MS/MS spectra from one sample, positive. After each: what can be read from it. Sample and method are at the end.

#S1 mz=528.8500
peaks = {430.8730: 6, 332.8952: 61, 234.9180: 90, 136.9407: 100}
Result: Likely inorganic or metal-containing ion. tR 13.7 min.

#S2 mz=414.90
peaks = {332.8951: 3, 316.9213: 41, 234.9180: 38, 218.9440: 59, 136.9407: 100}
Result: Likely inorganic or metal-containing ion. tR 13.9 min.

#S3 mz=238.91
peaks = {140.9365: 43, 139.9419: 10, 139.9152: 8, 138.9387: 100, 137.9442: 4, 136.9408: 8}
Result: Likely inorganic or metal-containing ion. tR 14.0 min.

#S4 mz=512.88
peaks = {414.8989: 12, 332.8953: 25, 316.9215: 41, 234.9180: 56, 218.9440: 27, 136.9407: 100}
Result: Likely inorganic or metal-containing ion. tR 13.7 min.

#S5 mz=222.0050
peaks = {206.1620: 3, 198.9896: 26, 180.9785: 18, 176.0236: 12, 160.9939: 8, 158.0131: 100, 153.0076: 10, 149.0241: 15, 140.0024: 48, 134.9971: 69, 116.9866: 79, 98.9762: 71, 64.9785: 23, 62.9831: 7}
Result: Probably not a sample metabolite as such: calcium adduct ion, CaC6H9NO4Na+. tR 13.5 min.

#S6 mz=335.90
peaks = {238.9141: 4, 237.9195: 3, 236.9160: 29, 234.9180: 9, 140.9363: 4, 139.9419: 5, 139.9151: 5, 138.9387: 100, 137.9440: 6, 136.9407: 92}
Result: Likely inorganic or metal-containing ion. tR 13.8 min.

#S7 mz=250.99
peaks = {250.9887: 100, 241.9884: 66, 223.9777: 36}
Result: Likely inorganic or metal-containing ion. tR 13.5 min.

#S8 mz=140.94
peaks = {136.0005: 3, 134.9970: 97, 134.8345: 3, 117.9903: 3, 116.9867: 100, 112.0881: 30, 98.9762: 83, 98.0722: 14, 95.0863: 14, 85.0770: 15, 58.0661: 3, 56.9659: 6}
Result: No confident match or formula. tR 13.8 min.

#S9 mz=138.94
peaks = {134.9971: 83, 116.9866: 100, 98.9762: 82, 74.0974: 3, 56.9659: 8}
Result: Likely inorganic or metal-containing ion. tR 13.7 min.

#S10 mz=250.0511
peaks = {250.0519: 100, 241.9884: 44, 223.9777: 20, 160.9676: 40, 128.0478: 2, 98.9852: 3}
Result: Likely inorganic or metal-containing ion. tR 13.7 min.

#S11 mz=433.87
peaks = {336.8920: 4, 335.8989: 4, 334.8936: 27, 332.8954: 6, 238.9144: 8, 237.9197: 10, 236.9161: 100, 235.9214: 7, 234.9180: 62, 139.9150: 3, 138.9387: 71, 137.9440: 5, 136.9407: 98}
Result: Likely inorganic or metal-containing ion. tR 13.8 min.

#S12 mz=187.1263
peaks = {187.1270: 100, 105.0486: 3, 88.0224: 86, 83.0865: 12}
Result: Small ions: 83.0865 C6H11+. tR 13.8 min.

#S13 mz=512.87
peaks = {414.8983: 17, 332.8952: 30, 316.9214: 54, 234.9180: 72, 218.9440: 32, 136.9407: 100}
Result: Likely inorganic or metal-containing ion. tR 13.9 min.

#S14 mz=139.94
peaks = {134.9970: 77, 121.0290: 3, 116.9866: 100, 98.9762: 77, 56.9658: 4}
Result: Likely inorganic or metal-containing ion. tR 13.9 min.

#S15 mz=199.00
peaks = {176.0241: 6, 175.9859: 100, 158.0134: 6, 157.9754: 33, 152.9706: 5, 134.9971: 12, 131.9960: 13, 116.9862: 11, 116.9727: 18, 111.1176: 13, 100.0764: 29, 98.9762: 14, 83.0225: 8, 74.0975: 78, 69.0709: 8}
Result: Likely metal adduct ion. tR 13.4 min.

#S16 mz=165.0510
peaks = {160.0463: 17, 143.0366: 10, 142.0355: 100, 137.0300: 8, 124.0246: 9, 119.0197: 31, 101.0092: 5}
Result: Probably not a sample metabolite as such: magnesium adduct ion, MgC6H9N2O2+. tR 13.4 min.

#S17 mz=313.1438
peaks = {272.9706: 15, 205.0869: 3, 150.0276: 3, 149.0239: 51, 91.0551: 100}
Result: Small ions: 91.0551 C7H7+. Commonly read as 91.0551 (benzyl or tropylium), though other structures fit. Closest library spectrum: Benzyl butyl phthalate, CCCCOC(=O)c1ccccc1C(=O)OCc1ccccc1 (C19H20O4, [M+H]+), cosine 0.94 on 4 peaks; too weak to name it. tR 13.6 min.

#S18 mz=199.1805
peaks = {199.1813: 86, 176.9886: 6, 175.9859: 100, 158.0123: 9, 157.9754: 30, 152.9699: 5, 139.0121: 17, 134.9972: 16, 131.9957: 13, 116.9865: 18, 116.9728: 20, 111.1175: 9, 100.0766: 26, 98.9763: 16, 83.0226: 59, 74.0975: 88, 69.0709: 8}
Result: Small ions: 111.1175 C8H15+, 100.0766 C5H10NO+. tR 13.4 min.

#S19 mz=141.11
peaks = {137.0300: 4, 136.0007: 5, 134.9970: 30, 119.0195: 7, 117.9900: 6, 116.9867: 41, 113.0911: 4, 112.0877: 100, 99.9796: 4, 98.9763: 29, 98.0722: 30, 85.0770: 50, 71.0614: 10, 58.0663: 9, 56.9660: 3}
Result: No annotation. tR 13.4 min.

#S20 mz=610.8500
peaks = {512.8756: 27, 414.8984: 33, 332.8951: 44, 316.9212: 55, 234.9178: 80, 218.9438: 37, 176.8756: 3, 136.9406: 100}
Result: Likely inorganic or metal-containing ion. tR 13.8 min.

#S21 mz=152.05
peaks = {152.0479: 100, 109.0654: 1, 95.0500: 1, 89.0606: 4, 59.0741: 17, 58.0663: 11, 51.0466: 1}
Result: Small ions: 89.0606 C4H9O2+. Commonly read as 89.0606 (polyethylene glycol unit), though other structures fit. tR 13.3 min.

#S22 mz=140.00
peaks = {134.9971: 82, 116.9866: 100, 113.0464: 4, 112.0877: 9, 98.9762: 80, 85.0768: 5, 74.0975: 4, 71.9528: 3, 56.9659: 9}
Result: Likely inorganic or metal-containing ion. tR 13.5 min.

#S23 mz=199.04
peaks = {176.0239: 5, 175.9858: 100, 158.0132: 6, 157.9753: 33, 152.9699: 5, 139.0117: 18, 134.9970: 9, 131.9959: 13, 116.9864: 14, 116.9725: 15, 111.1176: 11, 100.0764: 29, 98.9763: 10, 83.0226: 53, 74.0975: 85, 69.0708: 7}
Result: Not annotated. tR 13.5 min.

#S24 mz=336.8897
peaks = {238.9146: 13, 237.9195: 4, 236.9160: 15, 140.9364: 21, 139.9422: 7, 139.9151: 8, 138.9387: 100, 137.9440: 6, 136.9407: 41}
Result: Likely inorganic or metal-containing ion. tR 13.8 min.

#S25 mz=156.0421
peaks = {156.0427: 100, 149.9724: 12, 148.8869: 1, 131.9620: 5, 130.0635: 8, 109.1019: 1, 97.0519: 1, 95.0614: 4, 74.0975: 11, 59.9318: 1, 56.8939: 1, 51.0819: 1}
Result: Unknown. tR 13.7 min.

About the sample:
Organism: Avena barbata
Mass spectrometer: Q Exactive
Study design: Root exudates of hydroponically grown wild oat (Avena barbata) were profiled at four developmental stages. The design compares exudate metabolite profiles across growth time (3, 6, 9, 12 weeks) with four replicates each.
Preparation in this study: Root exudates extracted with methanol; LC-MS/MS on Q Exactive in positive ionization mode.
Method: positive mode, MS/MS, Q Exactive
Time: 12 weeks
Material: root exudate
Setting: hydroponic culture
Extract: methanol
Title: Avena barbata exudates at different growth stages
Tags: Plant exudates, LCMS, Avena
Accession: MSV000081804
